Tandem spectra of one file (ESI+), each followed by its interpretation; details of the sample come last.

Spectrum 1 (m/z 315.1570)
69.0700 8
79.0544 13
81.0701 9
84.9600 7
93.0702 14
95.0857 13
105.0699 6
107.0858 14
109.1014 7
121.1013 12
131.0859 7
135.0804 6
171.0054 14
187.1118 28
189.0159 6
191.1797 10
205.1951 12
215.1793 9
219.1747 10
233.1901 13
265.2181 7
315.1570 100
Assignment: Fragments: 187.1118 C13H15O+, 121.1013 C9H13+, 107.0858 C8H11+, 95.0857 C7H11+, 93.0702 C7H9+, 79.0544 C6H7+. Ion formula probably C17H24NaO4+. Observed at 30.2 min.

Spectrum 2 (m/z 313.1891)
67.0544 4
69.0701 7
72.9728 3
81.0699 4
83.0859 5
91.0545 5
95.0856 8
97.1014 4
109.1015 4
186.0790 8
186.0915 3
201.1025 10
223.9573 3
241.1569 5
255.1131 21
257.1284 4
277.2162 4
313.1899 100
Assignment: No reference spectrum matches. No confident formula. Observed at 30.2 min.

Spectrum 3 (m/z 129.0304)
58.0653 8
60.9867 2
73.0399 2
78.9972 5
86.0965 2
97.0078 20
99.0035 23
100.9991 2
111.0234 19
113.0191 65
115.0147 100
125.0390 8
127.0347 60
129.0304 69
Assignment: Likely magnesium adduct ion: MgC6H5N2+. Observed at 30.3 min.

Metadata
Species: Mus musculus
Acquired on: Orbitrap ID-X
Preparation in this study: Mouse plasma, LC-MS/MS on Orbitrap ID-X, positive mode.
Method: positive mode, Orbitrap ID-X
Treatment: Daboia russelii venom
Material: plasma
Time: 24 h
Data set: Snake Metabolomics bothrops Daboia
